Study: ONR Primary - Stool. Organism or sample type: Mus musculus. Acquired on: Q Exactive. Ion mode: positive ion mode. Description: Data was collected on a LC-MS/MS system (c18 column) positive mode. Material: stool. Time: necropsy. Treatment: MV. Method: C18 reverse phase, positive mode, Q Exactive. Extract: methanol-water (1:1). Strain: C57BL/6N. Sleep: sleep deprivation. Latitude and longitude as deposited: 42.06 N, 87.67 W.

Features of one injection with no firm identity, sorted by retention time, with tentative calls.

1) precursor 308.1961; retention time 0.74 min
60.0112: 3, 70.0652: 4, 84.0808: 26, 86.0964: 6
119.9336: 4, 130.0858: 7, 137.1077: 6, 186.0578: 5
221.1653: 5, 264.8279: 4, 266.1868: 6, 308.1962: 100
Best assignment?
Best ion formula, uncertain: C16H26N3O3+.
Assigned peaks: 70.0652: C4H8N+ | 84.0808: C5H10N+ | 86.0964: C5H12N+ | 130.0858: C6H12NO2+ | 137.1077: C8H13N2+ | 221.1653: C13H21N2O+ (C3H5NO2 lost) | 266.1868: C14H24N3O2+ (C2H2O lost) | 308.1962: C16H26N3O3+ precursor

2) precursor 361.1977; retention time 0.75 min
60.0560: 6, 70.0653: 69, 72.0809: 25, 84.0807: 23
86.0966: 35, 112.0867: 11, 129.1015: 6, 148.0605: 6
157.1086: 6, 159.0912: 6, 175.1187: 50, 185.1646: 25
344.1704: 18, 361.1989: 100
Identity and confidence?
Best ion formula, uncertain: C17H25N6O3+.
Ranked candidates for C17H24N6O3 [M+H]+: N=C(N)NCCCC(N)C(=O)NC(Cc1c[nH]c2ccccc12)C(=O)O, p=0.39 | tryptophylarginine, NC(N)=NCCCC(NC(=O)C(N)Cc1c[nH]c2ccccc12)C(=O)O, p=0.03 | other, p=0.58
Assigned peaks: 70.0653: C4H8N+ | 72.0809: C4H10N+ | 84.0807: C5H10N+ | 86.0966: C5H12N+ | 112.0867: C5H10N3+ | 129.1015: C6H13N2O+ | 157.1086: C6H13N4O+ | 159.0912: C10H11N2+ | 175.1187: C6H15N4O2+ | 185.1646: C10H21N2O+ | 344.1704: C17H22N5O3+ (NH3 lost) | 361.1989: C17H25N6O3+ precursor

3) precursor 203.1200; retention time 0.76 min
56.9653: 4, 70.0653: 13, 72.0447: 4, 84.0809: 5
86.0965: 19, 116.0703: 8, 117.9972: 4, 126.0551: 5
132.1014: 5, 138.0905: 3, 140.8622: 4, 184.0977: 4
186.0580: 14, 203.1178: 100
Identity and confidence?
Small ions: 86.0965 C5H12N+, 84.0809 C5H10N+, 72.0447 C3H6NO+, 70.0653 C4H8N+.

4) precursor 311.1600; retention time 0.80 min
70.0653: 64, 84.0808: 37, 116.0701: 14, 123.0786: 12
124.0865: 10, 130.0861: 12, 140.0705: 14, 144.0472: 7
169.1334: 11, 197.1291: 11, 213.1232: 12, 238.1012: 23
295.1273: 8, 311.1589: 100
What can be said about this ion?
Best ion formula, uncertain: C15H23N2O5+.
Assigned peaks: 70.0653: C4H8N+ | 84.0808: C5H10N+ | 116.0701: C5H10NO2+ | 130.0861: C6H12NO2+ | 140.0705: C7H10NO2+ | 169.1334: C9H17N2O+ | 197.1291: C10H17N2O2+ | 213.1232: C10H17N2O3+ (C5H6O2 lost) | 295.1273: C14H19N2O5+ (CH4 lost) | 311.1589: C15H23N2O5+ precursor

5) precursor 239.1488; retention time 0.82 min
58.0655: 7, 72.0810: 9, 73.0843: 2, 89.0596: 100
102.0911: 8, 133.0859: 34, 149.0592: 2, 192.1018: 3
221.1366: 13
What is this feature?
Tentatively pentaethylene glycol, OCCOCCOCCOCCOCCO or a related isomer (C10H22O6, [M+H]+).
Ranked candidates for C10H22O6 [M+H]+: pentaethylene glycol, OCCOCCOCCOCCOCCO, p=0.44 | other, p=0.56
Assigned peaks: 89.0596: C4H9O2+ | 133.0859: C6H13O3+

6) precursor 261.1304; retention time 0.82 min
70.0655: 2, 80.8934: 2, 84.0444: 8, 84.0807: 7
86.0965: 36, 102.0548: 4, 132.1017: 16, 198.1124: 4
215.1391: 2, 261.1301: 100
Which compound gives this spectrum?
Small ions: 132.1017 C6H14NO2+, 102.0548 C4H8NO2+, 86.0965 C5H12N+, 84.0807 C5H10N+, 84.0444 C4H6NO+.

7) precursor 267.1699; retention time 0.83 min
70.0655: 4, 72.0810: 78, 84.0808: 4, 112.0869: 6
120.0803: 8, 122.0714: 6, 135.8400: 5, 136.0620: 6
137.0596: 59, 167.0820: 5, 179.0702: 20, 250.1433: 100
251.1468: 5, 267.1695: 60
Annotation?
[M+H]+ of C14H22N2O3, probably COc1cc(CCC(=O)NCCCCN)ccc1O.
Ranked candidates for C14H22N2O3 [M+H]+: COc1cc(CCC(=O)NCCCCN)ccc1O, p=0.76 | other, p=0.24
Assigned peaks: 70.0655: C4H8N+ | 72.0810: C4H10N+ from *CCCCN | 120.0803: C8H10N+ | 137.0596: C8H9O2+ from *Cc1ccc(O)c(OC)c1 | 167.0820: C8H11N2O2+ | 179.0702: C10H11O3+ from *C(=O)CCc1ccc(O)c(OC)c1 | 250.1433: C14H20NO3+ (NH3 lost) | 267.1695: C14H23N2O3+ precursor

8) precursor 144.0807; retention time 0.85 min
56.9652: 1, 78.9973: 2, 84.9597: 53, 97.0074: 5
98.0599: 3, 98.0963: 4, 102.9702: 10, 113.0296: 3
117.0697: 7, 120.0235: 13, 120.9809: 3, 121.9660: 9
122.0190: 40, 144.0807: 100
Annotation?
Best ion formula, uncertain: C10H10N+. This spectrum alone may not be enough to confirm it.

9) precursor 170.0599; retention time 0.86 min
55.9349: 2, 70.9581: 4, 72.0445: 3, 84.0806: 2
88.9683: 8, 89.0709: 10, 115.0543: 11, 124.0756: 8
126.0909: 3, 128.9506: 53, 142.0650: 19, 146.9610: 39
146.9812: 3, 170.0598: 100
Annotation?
The ion is C11H8NO+.

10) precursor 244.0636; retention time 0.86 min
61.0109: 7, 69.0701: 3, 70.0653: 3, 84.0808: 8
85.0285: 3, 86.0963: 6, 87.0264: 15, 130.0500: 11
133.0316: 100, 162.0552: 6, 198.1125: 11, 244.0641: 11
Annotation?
Ion C10H14NO4S+, likely [M+H]+ of C10H13NO4S; structure open. This scan alone may not settle the call.
Assigned peaks: 61.0109: C2H5S+ | 84.0808: C5H10N+ | 87.0264: C4H7S+ | 130.0500: C5H8NO3+ | 133.0316: C5H9O2S+ | 162.0552: C9H8NO2+ (CH6O2S lost) | 244.0641: C10H14NO4S+ precursor

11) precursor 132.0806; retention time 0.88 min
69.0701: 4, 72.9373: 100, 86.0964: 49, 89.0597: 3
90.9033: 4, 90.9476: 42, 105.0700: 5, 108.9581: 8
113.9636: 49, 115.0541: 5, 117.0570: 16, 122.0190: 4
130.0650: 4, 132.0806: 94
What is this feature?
Best ion formula, uncertain: C9H10N+. Much of the strong signal is not assigned to this ion.

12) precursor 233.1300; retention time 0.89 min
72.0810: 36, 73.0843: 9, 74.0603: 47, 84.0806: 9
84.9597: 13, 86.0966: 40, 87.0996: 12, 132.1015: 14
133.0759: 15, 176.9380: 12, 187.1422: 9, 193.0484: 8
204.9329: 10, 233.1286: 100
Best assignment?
Best ion formula, uncertain: C13H17N2O2+.
Assigned peaks: 72.0810: C4H10N+ | 74.0603: C3H8NO+ | 84.0806: C5H10N+ | 86.0966: C5H12N+ | 133.0759: C8H9N2+ | 233.1286: C13H17N2O2+ precursor

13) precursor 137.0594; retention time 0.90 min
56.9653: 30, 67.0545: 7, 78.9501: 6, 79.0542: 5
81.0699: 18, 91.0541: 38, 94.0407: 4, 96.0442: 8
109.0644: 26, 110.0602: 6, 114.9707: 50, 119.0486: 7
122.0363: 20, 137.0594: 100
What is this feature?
The ion is C8H9O2+.
Ranked candidates for C8H8O2 [M+H]+: Phenylacetic acid, O=C(O)Cc1ccccc1, p=0.13 | 5-[(E)-but-2-enylidene]furan-2-one, CC=CC=C1C=CC(=O)O1, p=0.03 | other, p=0.84
Assigned peaks: 67.0545: C5H7+ (C3H2O2 lost) | 79.0542: C6H7+ (C2H2O2 lost) | 81.0699: C6H9+ (C2O2 lost) | 91.0541: C7H7+ (CH2O2 lost) | 109.0644: C7H9O+ (CO lost) | 119.0486: C8H7O+ (H2O lost) | 122.0363: C7H6O2+• | 137.0594: C8H9O2+ precursor

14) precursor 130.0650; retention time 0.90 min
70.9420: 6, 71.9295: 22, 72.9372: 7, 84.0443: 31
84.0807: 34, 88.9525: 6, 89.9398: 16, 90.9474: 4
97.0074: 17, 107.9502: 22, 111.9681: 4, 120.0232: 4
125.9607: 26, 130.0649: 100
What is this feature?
Best ion formula, uncertain: C9H8N+. Possibly formed in the source. Much of the strong signal is not assigned to this ion.

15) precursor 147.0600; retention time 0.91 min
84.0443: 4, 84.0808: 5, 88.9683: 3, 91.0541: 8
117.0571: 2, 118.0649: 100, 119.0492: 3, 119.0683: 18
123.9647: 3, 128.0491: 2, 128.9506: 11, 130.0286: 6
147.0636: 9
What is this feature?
No confident match or formula.

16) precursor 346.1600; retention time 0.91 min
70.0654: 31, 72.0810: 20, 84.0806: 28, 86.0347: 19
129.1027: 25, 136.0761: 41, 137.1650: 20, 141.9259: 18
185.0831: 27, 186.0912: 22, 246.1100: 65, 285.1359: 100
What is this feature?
Small ions: 136.0761 C8H10NO+, 129.1027 C6H13N2O+, 84.0806 C5H10N+, 72.0810 C4H10N+, 70.0654 C4H8N+.

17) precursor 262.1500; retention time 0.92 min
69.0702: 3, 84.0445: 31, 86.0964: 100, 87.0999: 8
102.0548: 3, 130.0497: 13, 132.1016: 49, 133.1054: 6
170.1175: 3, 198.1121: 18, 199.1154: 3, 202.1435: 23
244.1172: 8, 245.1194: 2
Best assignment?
No confident match or formula.

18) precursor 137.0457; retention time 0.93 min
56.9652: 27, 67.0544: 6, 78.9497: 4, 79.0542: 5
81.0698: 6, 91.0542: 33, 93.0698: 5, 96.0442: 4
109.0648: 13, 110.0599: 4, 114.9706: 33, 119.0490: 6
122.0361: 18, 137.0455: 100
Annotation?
Ion C5H5N4O+, likely [M+H]+ of C5H4N4O; structure open.

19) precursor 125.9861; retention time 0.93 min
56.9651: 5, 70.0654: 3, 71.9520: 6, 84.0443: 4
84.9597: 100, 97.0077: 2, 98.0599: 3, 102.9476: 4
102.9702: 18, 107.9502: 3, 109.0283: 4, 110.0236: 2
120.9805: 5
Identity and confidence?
Probably not a sample metabolite as such: calcium adduct ion, CaC3H4NO2+.

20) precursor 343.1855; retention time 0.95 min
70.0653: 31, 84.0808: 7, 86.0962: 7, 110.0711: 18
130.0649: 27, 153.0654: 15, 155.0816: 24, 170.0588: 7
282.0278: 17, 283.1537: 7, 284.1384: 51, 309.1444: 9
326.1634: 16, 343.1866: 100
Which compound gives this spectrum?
Tentatively NC(N)=NCCCC1NC(=O)C(Cc2c[nH]c3ccccc23)NC1=O or a related isomer (C17H22N6O2, [M+H]+).
Ranked candidates for C17H22N6O2 [M+H]+: NC(N)=NCCCC1NC(=O)C(Cc2c[nH]c3ccccc23)NC1=O, p=0.53 | other, p=0.47
Assigned peaks: 70.0653: C4H8N+ | 84.0808: C5H10N+ | 86.0962: C5H12N+ | 110.0711: C5H8N3+ | 130.0649: C9H8N+ | 153.0654: C7H9N2O2+ | 155.0816: C7H11N2O2+ | 170.0588: C9H6N4+• | 283.1537: C16H19N4O+ (CH4N2O lost) | 284.1384: C16H18N3O2+ (CH5N3 lost) | 309.1444: C16H17N6O+ (CH6O lost) | 343.1866: C17H23N6O2+ precursor

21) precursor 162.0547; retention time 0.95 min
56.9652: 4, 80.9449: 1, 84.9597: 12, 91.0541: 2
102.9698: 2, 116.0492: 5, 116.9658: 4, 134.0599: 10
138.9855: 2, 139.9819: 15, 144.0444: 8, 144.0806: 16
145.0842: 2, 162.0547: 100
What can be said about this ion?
The ion is C9H8NO2+. This scan alone may not settle the call.

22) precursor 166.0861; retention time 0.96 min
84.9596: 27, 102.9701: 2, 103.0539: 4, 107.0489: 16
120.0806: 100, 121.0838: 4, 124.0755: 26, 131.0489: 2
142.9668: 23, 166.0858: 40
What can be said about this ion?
[M+H]+ of C9H11NO2; best candidate, uncertain: Phenylalanine, NC(Cc1ccccc1)C(=O)O.
Ranked candidates for C9H11NO2 [M+H]+: Phenylalanine, NC(Cc1ccccc1)C(=O)O, p=0.68 | other, p=0.32
Assigned peaks: 107.0489: C7H7O+ (C2H5NO lost) | 120.0806: C8H10N+ (CH2O2 lost) | 124.0755: C7H10NO+ (C2H2O lost) | 166.0858: C9H12NO2+ precursor

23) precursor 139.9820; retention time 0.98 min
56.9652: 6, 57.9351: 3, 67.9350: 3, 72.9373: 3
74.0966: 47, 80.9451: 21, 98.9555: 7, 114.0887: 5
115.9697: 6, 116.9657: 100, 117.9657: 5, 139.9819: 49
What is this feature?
Reads as inorganic or metal-containing ion.

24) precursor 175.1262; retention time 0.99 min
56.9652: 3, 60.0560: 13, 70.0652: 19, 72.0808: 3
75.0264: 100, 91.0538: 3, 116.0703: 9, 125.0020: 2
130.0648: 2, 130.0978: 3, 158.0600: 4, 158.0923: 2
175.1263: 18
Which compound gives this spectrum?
Best ion formula, uncertain: C8H19N2S+.
Assigned peaks: 70.0652: C4H8N+ | 75.0264: C3H7S+ | 175.1263: C8H19N2S+ precursor

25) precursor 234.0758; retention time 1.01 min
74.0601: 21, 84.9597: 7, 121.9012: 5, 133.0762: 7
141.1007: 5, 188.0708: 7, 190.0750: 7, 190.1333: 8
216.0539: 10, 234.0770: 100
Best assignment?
Best ion formula, uncertain: C12H12NO4+.

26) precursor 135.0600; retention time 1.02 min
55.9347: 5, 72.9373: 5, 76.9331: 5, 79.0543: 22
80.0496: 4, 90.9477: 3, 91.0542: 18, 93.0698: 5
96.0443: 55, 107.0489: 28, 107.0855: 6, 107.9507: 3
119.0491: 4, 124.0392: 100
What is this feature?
No annotation.

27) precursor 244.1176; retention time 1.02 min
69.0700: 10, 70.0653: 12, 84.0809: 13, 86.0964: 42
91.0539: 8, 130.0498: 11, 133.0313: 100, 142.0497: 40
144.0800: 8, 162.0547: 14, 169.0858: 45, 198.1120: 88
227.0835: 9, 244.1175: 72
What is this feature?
Best ion formula, uncertain: C11H18NO5+. Likely class: Carboxylic acids and derivatives.
Assigned peaks: 69.0700: C5H9+ | 70.0653: C4H8N+ | 84.0809: C5H10N+ | 86.0964: C5H12N+ | 91.0539: C7H7+ | 130.0498: C5H8NO3+ | 142.0497: C6H8NO3+ | 144.0800: C10H10N+ | 162.0547: C9H8NO2+ (C2H10O3 lost) | 169.0858: C9H13O3+ (C2H5NO2 lost) | 198.1120: C10H16NO3+ (CH2O2 lost) | 244.1175: C11H18NO5+ precursor

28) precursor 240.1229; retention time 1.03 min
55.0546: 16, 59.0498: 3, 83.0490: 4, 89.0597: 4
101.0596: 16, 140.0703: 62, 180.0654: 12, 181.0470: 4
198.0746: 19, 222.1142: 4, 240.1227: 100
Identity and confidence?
Best ion formula, uncertain: C12H18NO4+. This scan alone may not settle the call.
Assigned peaks: 55.0546: C4H7+ | 59.0498: C3H7O+ | 83.0490: C5H7O+ | 89.0597: C4H9O2+ | 101.0596: C5H9O2+ | 140.0703: C7H10NO2+ | 180.0654: C9H10NO3+ (C3H8O lost) | 240.1227: C12H18NO4+ precursor

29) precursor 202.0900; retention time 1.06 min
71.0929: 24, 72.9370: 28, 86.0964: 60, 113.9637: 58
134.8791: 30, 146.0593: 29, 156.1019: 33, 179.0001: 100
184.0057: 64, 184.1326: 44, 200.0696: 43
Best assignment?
Small ions: 156.1019 C8H14NO2+, 86.0964 C5H12N+.
